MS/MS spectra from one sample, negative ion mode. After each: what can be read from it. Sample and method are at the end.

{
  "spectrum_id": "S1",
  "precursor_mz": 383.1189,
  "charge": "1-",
  "msms": [[191.020, 100, "C6H7O7-"], [192.090, 81]]
}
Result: Tentative composition C14H23O12-. This scan alone may not settle the call. Elutes at 13.6 min. CE 35.

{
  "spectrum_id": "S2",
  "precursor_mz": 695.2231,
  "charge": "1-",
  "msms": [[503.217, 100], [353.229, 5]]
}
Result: Tentative composition C25H43O22-. This scan alone may not settle the call. Elutes at 13.6 min. CE 35.

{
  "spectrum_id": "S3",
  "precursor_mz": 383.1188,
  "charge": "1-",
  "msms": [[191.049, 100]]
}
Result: Tentative composition C14H23O12-. This scan alone may not settle the call. Elutes at 13.6 min. CE 35.

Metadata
Listed for the study as a whole: Petroselinum crispum, blank sample
Instrument: LTQ-FT (Thermo Fisher Scientific)
This injection: treatment: greenhouse grown, 34S labeled; tissue: shoot; cultivar: Paramount; organism: Petroselinum crispum
Data set: LC-MS analysis of parsley
